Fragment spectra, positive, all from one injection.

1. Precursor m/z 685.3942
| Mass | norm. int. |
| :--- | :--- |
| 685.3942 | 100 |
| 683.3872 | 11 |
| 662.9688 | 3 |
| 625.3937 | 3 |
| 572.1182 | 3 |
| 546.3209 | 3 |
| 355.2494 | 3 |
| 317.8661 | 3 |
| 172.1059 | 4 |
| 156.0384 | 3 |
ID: Ion formula C34H62KO11+; adduct and structure open. Another ion of the same compound would help confirm this. Retention 12.8 min.

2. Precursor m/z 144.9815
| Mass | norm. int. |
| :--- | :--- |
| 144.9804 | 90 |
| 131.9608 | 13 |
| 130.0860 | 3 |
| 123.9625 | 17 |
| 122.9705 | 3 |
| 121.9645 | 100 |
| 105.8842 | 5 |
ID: Likely inorganic or metal-containing ion. Confidence 0.80. Retention 12.9 min.

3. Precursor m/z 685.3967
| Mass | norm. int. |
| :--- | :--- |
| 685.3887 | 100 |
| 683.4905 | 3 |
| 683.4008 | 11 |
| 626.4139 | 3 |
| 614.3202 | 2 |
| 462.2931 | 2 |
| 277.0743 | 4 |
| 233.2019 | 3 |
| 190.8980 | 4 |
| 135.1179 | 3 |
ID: Best ion formula, uncertain: C34H62KO11+. Another ion of the same compound would help confirm this. Retention 12.9 min.

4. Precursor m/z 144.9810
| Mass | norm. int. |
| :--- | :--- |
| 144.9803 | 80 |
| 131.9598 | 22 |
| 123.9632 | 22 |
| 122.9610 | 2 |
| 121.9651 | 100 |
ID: Likely inorganic or metal-containing ion. Confidence 0.80. Retention 12.9 min.

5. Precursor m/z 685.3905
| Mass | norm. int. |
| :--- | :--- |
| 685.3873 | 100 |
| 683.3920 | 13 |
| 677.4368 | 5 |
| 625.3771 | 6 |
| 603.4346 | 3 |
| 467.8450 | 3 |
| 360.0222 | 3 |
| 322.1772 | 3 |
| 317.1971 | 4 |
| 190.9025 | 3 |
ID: Ion formula C34H62KO11+; adduct and structure open. Another ion of the same compound would help confirm this. Retention 12.9 min.

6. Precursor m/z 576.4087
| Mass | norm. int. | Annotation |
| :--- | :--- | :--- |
| 576.4088 | 100 | precursor |
| 560.3848 | 7 |  |
| 559.3835 | 28 | C30H55O9+ |
| 277.2150 | 23 | C18H29O2+ from *CCOCCOc1ccc(C(C)(C)CC(C)(C)C)cc1 |
| 233.1905 | 19 | C16H25O+ from *CCOc1ccc(C(C)(C)CC(C)(C)C)cc1 |
| 177.1117 | 6 | C8H17O4+ from *CCOCCOCCOCCO |
| 165.0908 | 10 | C10H13O2+ |
| 133.0848 | 17 | C6H13O3+ from *CCOCCOCCO |
| 121.0636 | 10 | C8H9O+ |
| 89.0584 | 20 | C4H9O2+ from *CCOCCO |
ID: [M+NH4]+ of C30H54O9, probably Anapoe-X-114, CC(C)(C)CC(C)(C)c1ccc(OCCOCCOCCOCCOCCOCCOCCOCCO)cc1. Likely class: Benzene and substituted derivatives. Confidence 0.74. Retention 12.9 min.
Structure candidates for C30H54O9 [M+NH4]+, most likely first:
  Anapoe-X-114, CC(C)(C)CC(C)(C)c1ccc(OCCOCCOCCOCCOCCOCCOCCOCCO)cc1: 74%
  CCCCCCCCc1ccc(OCCOCCOCCOCCOCCOCCOCCOCCO)cc1: 4%
  something else: 22%

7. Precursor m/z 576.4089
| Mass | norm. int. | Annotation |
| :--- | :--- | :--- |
| 576.4086 | 100 | precursor |
| 560.3857 | 5 |  |
| 559.3818 | 33 | C30H55O9+ |
| 277.2155 | 14 | C18H29O2+ from *CCOCCOc1ccc(C(C)(C)CC(C)(C)C)cc1 |
| 233.1891 | 18 | C16H25O+ from *CCOc1ccc(C(C)(C)CC(C)(C)C)cc1 |
| 177.1112 | 6 | C8H17O4+ from *CCOCCOCCOCCO |
| 165.0902 | 7 | C10H13O2+ |
| 147.0804 | 5 | C10H11O+ |
| 133.0851 | 14 | C6H13O3+ from *CCOCCOCCO |
| 89.0585 | 12 | C4H9O2+ from *CCOCCO |
ID: [M+NH4]+ of C30H54O9, probably Anapoe-X-114, CC(C)(C)CC(C)(C)c1ccc(OCCOCCOCCOCCOCCOCCOCCOCCO)cc1. Likely class: Benzene and substituted derivatives. Confidence 0.74. Retention 12.9 min.
Structure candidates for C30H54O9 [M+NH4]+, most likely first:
  Anapoe-X-114, CC(C)(C)CC(C)(C)c1ccc(OCCOCCOCCOCCOCCOCCOCCOCCO)cc1: 74%
  CCCCCCCCc1ccc(OCCOCCOCCOCCOCCOCCOCCOCCO)cc1: 4%
  something else: 22%

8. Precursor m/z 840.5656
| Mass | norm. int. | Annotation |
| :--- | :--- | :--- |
| 840.5642 | 100 | precursor |
| 823.5483 | 6 |  |
| 670.4202 | 7 |  |
| 669.4136 | 40 |  |
| 277.2128 | 23 | C18H29O2+ |
| 233.1906 | 22 | C16H25O+ |
| 191.1064 | 8 | C12H15O2+ |
| 133.0860 | 15 | C6H13O3+ |
| 121.0628 | 19 |  |
| 89.0588 | 13 | C4H9O2+ |
ID: Ion C42H82NO15+, likely [M+NH4]+ of C42H78O15; structure open. A better scan would help confirm this. Confidence 0.75. Retention 12.9 min.
Structure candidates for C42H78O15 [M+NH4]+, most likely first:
  Triton X-100.14, CC(C)(C)CC(C)(C)c1ccc(OCCOCCOCCOCCOCCOCCOCCOCCOCCOCCOCCOCCOCCOCCO)cc1: 25%
  CCCCCCCCc1ccc(OCCOCCOCCOCCOCCOCCOCCOCCOCCOCCOCCOCCOCCOCCO)cc1: 14%
  something else: 61%

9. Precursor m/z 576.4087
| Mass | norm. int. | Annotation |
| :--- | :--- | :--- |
| 576.4083 | 100 | precursor |
| 560.3833 | 7 |  |
| 559.3809 | 30 | C30H55O9+ |
| 277.2156 | 19 | C18H29O2+ from *CCOCCOc1ccc(C(C)(C)CC(C)(C)C)cc1 |
| 233.1890 | 18 | C16H25O+ from *CCOc1ccc(C(C)(C)CC(C)(C)C)cc1 |
| 177.1134 | 5 |  |
| 165.0910 | 7 | C10H13O2+ |
| 133.0853 | 16 | C6H13O3+ from *CCOCCOCCO |
| 121.0640 | 8 | C8H9O+ |
| 89.0584 | 15 | C4H9O2+ from *CCOCCO |
ID: [M+NH4]+ of C30H54O9, probably Anapoe-X-114, CC(C)(C)CC(C)(C)c1ccc(OCCOCCOCCOCCOCCOCCOCCOCCO)cc1. Likely class: Benzene and substituted derivatives. Confidence 0.74. Retention 12.9 min.
Structure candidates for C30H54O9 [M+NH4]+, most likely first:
  Anapoe-X-114, CC(C)(C)CC(C)(C)c1ccc(OCCOCCOCCOCCOCCOCCOCCOCCO)cc1: 74%
  CCCCCCCCc1ccc(OCCOCCOCCOCCOCCOCCOCCOCCO)cc1: 4%
  something else: 22%

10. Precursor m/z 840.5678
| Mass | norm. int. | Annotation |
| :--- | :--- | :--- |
| 840.5696 | 100 | precursor |
| 823.5366 | 9 | C42H79O15+ |
| 670.4202 | 11 |  |
| 669.4244 | 25 |  |
| 277.2190 | 9 |  |
| 271.1499 | 8 |  |
| 233.1914 | 17 | C16H25O+ |
| 177.1100 | 7 | C8H17O4+ |
| 133.0866 | 14 | C6H13O3+ |
| 89.0586 | 13 | C4H9O2+ |
ID: Best ion formula, uncertain: C42H82NO15+. A better scan would help confirm this. Confidence 0.79. Retention 13.0 min.

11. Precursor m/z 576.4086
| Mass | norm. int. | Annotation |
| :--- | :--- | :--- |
| 576.4079 | 100 | precursor |
| 560.3843 | 7 |  |
| 559.3817 | 28 | C30H55O9+ |
| 277.2159 | 18 | C18H29O2+ from *CCOCCOc1ccc(C(C)(C)CC(C)(C)C)cc1 |
| 233.1897 | 20 | C16H25O+ from *CCOc1ccc(C(C)(C)CC(C)(C)C)cc1 |
| 177.1127 | 8 | C8H17O4+ from *CCOCCOCCOCCO |
| 165.0905 | 6 | C10H13O2+ |
| 133.0853 | 17 | C6H13O3+ from *CCOCCOCCO |
| 121.0627 | 9 |  |
| 89.0589 | 16 | C4H9O2+ from *CCOCCO |
ID: [M+NH4]+ of C30H54O9, probably Anapoe-X-114, CC(C)(C)CC(C)(C)c1ccc(OCCOCCOCCOCCOCCOCCOCCOCCO)cc1. Likely class: Benzene and substituted derivatives. Confidence 0.74. Retention 13.0 min.
Structure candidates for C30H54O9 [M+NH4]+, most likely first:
  Anapoe-X-114, CC(C)(C)CC(C)(C)c1ccc(OCCOCCOCCOCCOCCOCCOCCOCCO)cc1: 74%
  CCCCCCCCc1ccc(OCCOCCOCCOCCOCCOCCOCCOCCO)cc1: 4%
  something else: 22%

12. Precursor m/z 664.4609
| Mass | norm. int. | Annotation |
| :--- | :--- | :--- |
| 664.4615 | 100 | precursor |
| 647.4324 | 12 | C34H63O11+ |
| 277.2141 | 14 | C18H29O2+ |
| 233.1891 | 12 | C16H25O+ |
| 177.1127 | 6 | C8H17O4+ |
| 165.0912 | 6 | C10H13O2+ |
| 147.0797 | 5 | C10H11O+ |
| 133.0844 | 16 | C6H13O3+ |
| 121.0641 | 5 | C8H9O+ |
| 89.0580 | 11 | C4H9O2+ |
ID: Tentatively Oxtoxynol-10, CC(C)(C)CC(C)(C)c1ccc(OCCOCCOCCOCCOCCOCCOCCOCCOCCOCCO)cc1 (C34H62O11, [M+NH4]+). Likely class: Benzene and substituted derivatives. Confidence 0.59. Retention 13.0 min.
Structure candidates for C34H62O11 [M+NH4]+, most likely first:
  Oxtoxynol-10, CC(C)(C)CC(C)(C)c1ccc(OCCOCCOCCOCCOCCOCCOCCOCCOCCOCCO)cc1: 59%
  CCCCCCCCc1ccc(OCCOCCOCCOCCOCCOCCOCCOCCOCCOCCO)cc1: 10%
  CCCCCC(C)(C)c1ccc(OCCOCCOCCOCCOCCOCCOCCOCCOCCOCCO)cc1: 4%
  something else: 27%

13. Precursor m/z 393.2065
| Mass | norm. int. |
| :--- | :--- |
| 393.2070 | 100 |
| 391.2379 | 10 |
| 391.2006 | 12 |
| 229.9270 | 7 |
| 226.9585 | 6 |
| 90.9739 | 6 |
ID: Best ion formula, uncertain: C16H34NaO9+. A better scan would help confirm this. Retention 13.0 min.

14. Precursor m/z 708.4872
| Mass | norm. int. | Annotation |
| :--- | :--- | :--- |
| 708.4887 | 100 | precursor |
| 691.4589 | 14 | C36H67O12+ |
| 277.2141 | 26 | C18H29O2+ |
| 234.1895 | 5 |  |
| 233.1884 | 25 | C16H25O+ |
| 177.1104 | 8 | C8H17O4+ |
| 165.0873 | 6 |  |
| 147.0790 | 6 | C10H11O+ |
| 133.0842 | 15 | C6H13O3+ |
| 89.0583 | 23 | C4H9O2+ |
ID: Tentatively Octoxynol-11, CC(C)(C)CC(C)(C)c1ccc(OCCOCCOCCOCCOCCOCCOCCOCCOCCOCCOCCO)cc1 (C36H66O12, [M+NH4]+). Confidence 0.50. Retention 13.0 min.
Structure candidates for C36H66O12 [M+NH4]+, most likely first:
  Octoxynol-11, CC(C)(C)CC(C)(C)c1ccc(OCCOCCOCCOCCOCCOCCOCCOCCOCCOCCOCCO)cc1: 50%
  CCCCCCCCc1ccc(OCCOCCOCCOCCOCCOCCOCCOCCOCCOCCOCCO)cc1: 11%
  something else: 39%

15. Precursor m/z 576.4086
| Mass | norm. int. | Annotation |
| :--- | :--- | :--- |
| 576.4084 | 100 | precursor |
| 560.3868 | 5 |  |
| 559.3827 | 30 | C30H55O9+ |
| 277.2150 | 11 | C18H29O2+ from *CCOCCOc1ccc(C(C)(C)CC(C)(C)C)cc1 |
| 233.1889 | 11 | C16H25O+ from *CCOc1ccc(C(C)(C)CC(C)(C)C)cc1 |
| 177.1100 | 5 | C8H17O4+ from *CCOCCOCCOCCO |
| 165.0897 | 4 | C10H13O2+ |
| 133.0846 | 10 | C6H13O3+ from *CCOCCOCCO |
| 121.0643 | 4 | C8H9O+ |
| 89.0580 | 8 | C4H9O2+ from *CCOCCO |
ID: [M+NH4]+ of C30H54O9, probably Anapoe-X-114, CC(C)(C)CC(C)(C)c1ccc(OCCOCCOCCOCCOCCOCCOCCOCCO)cc1. Likely class: Benzene and substituted derivatives. Confidence 0.75. Retention 13.0 min.
Structure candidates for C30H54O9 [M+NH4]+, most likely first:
  Anapoe-X-114, CC(C)(C)CC(C)(C)c1ccc(OCCOCCOCCOCCOCCOCCOCCOCCO)cc1: 75%
  CCCCCCCCc1ccc(OCCOCCOCCOCCOCCOCCOCCOCCO)cc1: 4%
  something else: 21%

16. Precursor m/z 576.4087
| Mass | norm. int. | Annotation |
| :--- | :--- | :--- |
| 576.4088 | 100 | precursor |
| 560.3832 | 6 |  |
| 559.3828 | 25 | C30H55O9+ |
| 277.2141 | 11 | C18H29O2+ from *CCOCCOc1ccc(C(C)(C)CC(C)(C)C)cc1 |
| 233.1900 | 11 | C16H25O+ from *CCOc1ccc(C(C)(C)CC(C)(C)C)cc1 |
| 177.1113 | 4 | C8H17O4+ from *CCOCCOCCOCCO |
| 165.0903 | 5 | C10H13O2+ |
| 133.0849 | 8 | C6H13O3+ from *CCOCCOCCO |
| 121.0637 | 4 | C8H9O+ |
| 89.0582 | 8 | C4H9O2+ from *CCOCCO |
ID: [M+NH4]+ of C30H54O9, probably Anapoe-X-114, CC(C)(C)CC(C)(C)c1ccc(OCCOCCOCCOCCOCCOCCOCCOCCO)cc1. Likely class: Benzene and substituted derivatives. Confidence 0.74. Retention 13.1 min.
Structure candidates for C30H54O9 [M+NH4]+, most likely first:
  Anapoe-X-114, CC(C)(C)CC(C)(C)c1ccc(OCCOCCOCCOCCOCCOCCOCCOCCO)cc1: 74%
  CCCCCCCCc1ccc(OCCOCCOCCOCCOCCOCCOCCOCCO)cc1: 4%
  something else: 22%

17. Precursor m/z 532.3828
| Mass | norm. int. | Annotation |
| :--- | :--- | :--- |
| 532.3828 | 100 | precursor |
| 516.3608 | 9 |  |
| 515.3558 | 41 | C28H51O8+ |
| 403.2308 | 7 | C20H35O8+ from *c1ccc(OCCOCCOCCOCCOCCOCCOCCO)cc1 |
| 277.2148 | 7 | C18H29O2+ from *CCOCCOc1ccc(C(C)(C)CC(C)(C)C)cc1 |
| 233.1895 | 5 | C16H25O+ from *CCOc1ccc(C(C)(C)CC(C)(C)C)cc1 |
| 177.1128 | 3 |  |
| 165.0902 | 3 | C10H13O2+ |
| 133.0848 | 6 |  |
| 89.0583 | 5 |  |
ID: [M+NH4]+ of C28H50O8, probably CC(C)(C)CC(C)(C)c1ccc(OCCOCCOCCOCCOCCOCCOCCO)cc1. Likely class: Benzene and substituted derivatives. Confidence 0.76. Retention 13.1 min.
Structure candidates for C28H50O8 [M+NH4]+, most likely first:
  CC(C)(C)CC(C)(C)c1ccc(OCCOCCOCCOCCOCCOCCOCCO)cc1: 76%
  CCCCCC(C)(C)c1ccc(OCCOCCOCCOCCOCCOCCOCCO)cc1: 4%
  something else: 20%

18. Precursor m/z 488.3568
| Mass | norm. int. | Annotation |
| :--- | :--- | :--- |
| 488.3581 | 99 | precursor |
| 472.3297 | 13 | C25H46NO7+ |
| 471.3299 | 100 | C26H47O7+ |
| 359.2055 | 33 | C18H31O7+ from *c1ccc(OCCOCCOCCOCCOCCOCCO)cc1 |
| 277.2153 | 22 |  |
| 233.1882 | 20 | C16H25O+ from *CCOc1ccc(C(C)(C)CC(C)(C)C)cc1 |
| 165.0889 | 10 | C10H13O2+ |
| 133.0852 | 18 |  |
| 121.0639 | 14 | C8H9O+ |
| 89.0571 | 15 |  |
ID: [M+NH4]+ of C26H46O7, probably CC(C)(C)CC(C)(C)c1ccc(OCCOCCOCCOCCOCCOCCO)cc1. Likely class: Benzene and substituted derivatives. Confidence 0.76. Retention 13.1 min.
Structure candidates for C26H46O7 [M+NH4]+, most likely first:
  CC(C)(C)CC(C)(C)c1ccc(OCCOCCOCCOCCOCCOCCO)cc1: 76%
  something else: 24%

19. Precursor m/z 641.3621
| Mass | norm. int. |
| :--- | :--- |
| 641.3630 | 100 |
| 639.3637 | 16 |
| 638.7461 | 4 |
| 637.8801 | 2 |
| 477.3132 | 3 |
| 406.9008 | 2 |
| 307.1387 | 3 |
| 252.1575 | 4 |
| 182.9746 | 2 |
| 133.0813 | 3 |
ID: Best ion formula, uncertain: C32H58KO10+. Another ion of the same compound would help confirm this. Retention 13.1 min.

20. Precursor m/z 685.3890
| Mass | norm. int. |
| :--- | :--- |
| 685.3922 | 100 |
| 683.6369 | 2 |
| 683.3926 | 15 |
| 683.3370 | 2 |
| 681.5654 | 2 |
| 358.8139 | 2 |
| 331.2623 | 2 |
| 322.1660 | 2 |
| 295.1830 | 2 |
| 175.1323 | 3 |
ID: Ion formula C34H62KO11+; adduct and structure open. Another ion of the same compound would help confirm this. Retention 13.1 min.

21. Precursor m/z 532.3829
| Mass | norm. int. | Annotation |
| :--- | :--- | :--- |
| 532.3821 | 100 | precursor |
| 516.3596 | 10 |  |
| 515.3558 | 46 | C28H51O8+ |
| 403.2317 | 10 | C20H35O8+ from *c1ccc(OCCOCCOCCOCCOCCOCCOCCO)cc1 |
| 277.2154 | 8 | C18H29O2+ from *CCOCCOc1ccc(C(C)(C)CC(C)(C)C)cc1 |
| 233.1890 | 7 | C16H25O+ from *CCOc1ccc(C(C)(C)CC(C)(C)C)cc1 |
| 177.1116 | 5 |  |
| 133.0851 | 8 |  |
| 121.0646 | 3 | C8H9O+ |
| 89.0587 | 6 |  |
ID: [M+NH4]+ of C28H50O8, probably CC(C)(C)CC(C)(C)c1ccc(OCCOCCOCCOCCOCCOCCOCCO)cc1. Likely class: Benzene and substituted derivatives. Confidence 0.76. Retention 13.1 min.
Structure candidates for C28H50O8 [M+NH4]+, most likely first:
  CC(C)(C)CC(C)(C)c1ccc(OCCOCCOCCOCCOCCOCCOCCO)cc1: 76%
  CCCCCC(C)(C)c1ccc(OCCOCCOCCOCCOCCOCCOCCO)cc1: 4%
  something else: 20%

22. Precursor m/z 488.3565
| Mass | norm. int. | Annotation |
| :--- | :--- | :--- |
| 488.3541 | 76 | precursor |
| 471.3287 | 100 | C26H47O7+ |
| 359.2065 | 28 | C18H31O7+ from *c1ccc(OCCOCCOCCOCCOCCOCCO)cc1 |
| 277.2162 | 26 |  |
| 233.1875 | 22 | C16H25O+ from *CCOc1ccc(C(C)(C)CC(C)(C)C)cc1 |
| 177.1101 | 14 |  |
| 165.0907 | 17 | C10H13O2+ |
| 133.0852 | 20 |  |
| 121.0633 | 19 | C8H9O+ |
| 89.0589 | 21 |  |
ID: [M+NH4]+ of C26H46O7, probably CC(C)(C)CC(C)(C)c1ccc(OCCOCCOCCOCCOCCOCCO)cc1. Likely class: Benzene and substituted derivatives. Confidence 0.76. Retention 13.1 min.
Structure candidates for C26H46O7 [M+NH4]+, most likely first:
  CC(C)(C)CC(C)(C)c1ccc(OCCOCCOCCOCCOCCOCCO)cc1: 76%
  something else: 24%

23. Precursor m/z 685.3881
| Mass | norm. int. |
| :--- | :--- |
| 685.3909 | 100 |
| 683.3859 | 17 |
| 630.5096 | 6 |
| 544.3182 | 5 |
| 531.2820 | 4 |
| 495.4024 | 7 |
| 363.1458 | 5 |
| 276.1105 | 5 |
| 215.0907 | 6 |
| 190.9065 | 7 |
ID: Ion formula C34H62KO11+; adduct and structure open. Another ion of the same compound would help confirm this. Retention 13.1 min.

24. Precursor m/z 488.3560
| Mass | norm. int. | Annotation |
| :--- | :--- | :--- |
| 488.3571 | 100 | precursor |
| 472.3299 | 14 |  |
| 471.3301 | 74 | C26H47O7+ |
| 359.2065 | 30 | C18H31O7+ from *c1ccc(OCCOCCOCCOCCOCCOCCO)cc1 |
| 277.2166 | 22 |  |
| 233.1897 | 16 | C16H25O+ from *CCOc1ccc(C(C)(C)CC(C)(C)C)cc1 |
| 165.0903 | 11 | C10H13O2+ |
| 133.0864 | 14 |  |
| 121.0636 | 13 | C8H9O+ |
| 89.0583 | 19 |  |
ID: [M+NH4]+ of C26H46O7, probably CC(C)(C)CC(C)(C)c1ccc(OCCOCCOCCOCCOCCOCCO)cc1. Likely class: Benzene and substituted derivatives. Confidence 0.76. Retention 13.1 min.
Structure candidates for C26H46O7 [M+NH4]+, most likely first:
  CC(C)(C)CC(C)(C)c1ccc(OCCOCCOCCOCCOCCOCCO)cc1: 76%
  something else: 24%

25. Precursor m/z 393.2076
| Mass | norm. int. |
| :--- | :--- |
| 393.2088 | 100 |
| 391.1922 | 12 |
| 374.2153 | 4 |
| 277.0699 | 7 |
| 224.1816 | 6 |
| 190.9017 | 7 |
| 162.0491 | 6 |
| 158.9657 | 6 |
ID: Ion formula C16H34NaO9+; adduct and structure open. Another ion of the same compound would help confirm this. Retention 13.1 min.

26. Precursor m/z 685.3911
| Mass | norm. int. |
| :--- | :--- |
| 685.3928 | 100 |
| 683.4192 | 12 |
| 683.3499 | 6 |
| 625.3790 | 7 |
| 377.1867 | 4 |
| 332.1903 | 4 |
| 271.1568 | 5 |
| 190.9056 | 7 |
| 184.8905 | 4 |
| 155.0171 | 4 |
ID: Ion formula C34H62KO11+; adduct and structure open. Another ion of the same compound would help confirm this. Retention 13.1 min.

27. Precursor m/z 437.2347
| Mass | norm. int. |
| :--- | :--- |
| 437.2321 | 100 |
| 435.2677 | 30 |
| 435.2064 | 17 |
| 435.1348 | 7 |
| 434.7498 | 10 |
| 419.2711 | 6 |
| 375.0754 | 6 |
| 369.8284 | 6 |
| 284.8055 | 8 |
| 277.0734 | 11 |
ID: Ion formula C18H38NaO10+; adduct and structure open. Another ion of the same compound would help confirm this. Retention 13.1 min.

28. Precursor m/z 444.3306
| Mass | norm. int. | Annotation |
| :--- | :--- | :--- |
| 444.3286 | 52 | precursor |
| 428.3086 | 22 |  |
| 427.3047 | 100 | C24H43O6+ |
| 315.1777 | 55 | C16H27O6+ from *c1ccc(OCCOCCOCCOCCOCCO)cc1 |
| 277.2116 | 12 |  |
| 233.1890 | 17 | C16H25O+ from *CCOc1ccc(C(C)(C)CC(C)(C)C)cc1 |
| 165.0912 | 12 | C10H13O2+ |
| 133.0884 | 8 |  |
| 121.0618 | 11 |  |
| 89.0587 | 24 |  |
ID: [M+NH4]+ of C24H42O6, probably CC(C)(C)CC(C)(C)c1ccc(OCCOCCOCCOCCOCCO)cc1. Likely class: Benzene and substituted derivatives. Confidence 0.73. Retention 13.1 min.
Structure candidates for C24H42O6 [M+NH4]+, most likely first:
  CC(C)(C)CC(C)(C)c1ccc(OCCOCCOCCOCCOCCO)cc1: 73%
  CCCCCC(C)(C)c1ccc(OCCOCCOCCOCCOCCO)cc1: 5%
  something else: 22%

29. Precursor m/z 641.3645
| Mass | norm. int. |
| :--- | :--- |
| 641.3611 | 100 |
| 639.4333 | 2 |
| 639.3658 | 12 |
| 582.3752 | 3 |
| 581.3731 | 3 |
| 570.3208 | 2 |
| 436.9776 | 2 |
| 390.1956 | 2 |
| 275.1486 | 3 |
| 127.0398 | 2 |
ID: Ion formula C32H58KO10+; adduct and structure open. Another ion of the same compound would help confirm this. Retention 13.1 min.

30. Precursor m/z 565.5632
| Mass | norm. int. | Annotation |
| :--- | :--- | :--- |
| 565.5665 | 55 | precursor |
| 328.3371 | 12 |  |
| 327.3359 | 21 | C20H43N2O+ |
| 311.3154 | 18 |  |
| 310.3102 | 100 | C20H40NO+ |
| 309.3278 | 19 | C20H41N2+ |
| 299.3076 | 21 |  |
| 283.2820 | 31 |  |
| 282.2762 | 98 | C18H36NO+ |
| 281.2930 | 16 | C18H37N2+ |
ID: [M+H]+ of C36H72N2O2; probably N-[2-(hexadecanoylamino)ethyl]octadecanamide, CCCCCCCCCCCCCCCCCC(=O)NCCNC(=O)CCCCCCCCCCCCCCC or a near isomer. Confidence 0.72. Retention 13.1 min.
Structure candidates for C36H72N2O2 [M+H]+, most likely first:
  N-[2-(hexadecanoylamino)ethyl]octadecanamide, CCCCCCCCCCCCCCCCCC(=O)NCCNC(=O)CCCCCCCCCCCCCCC: 72%
  something else: 28%

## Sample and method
Species: Citrus sinensis
Instrument: maXis 4G
Study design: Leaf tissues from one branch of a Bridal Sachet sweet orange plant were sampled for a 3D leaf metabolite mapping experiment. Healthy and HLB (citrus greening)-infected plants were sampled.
Run details: material: leaf; extract: ethanol (100%)
Data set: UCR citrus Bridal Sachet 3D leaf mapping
Tags: citrus, orange, HLB, greening, leaf
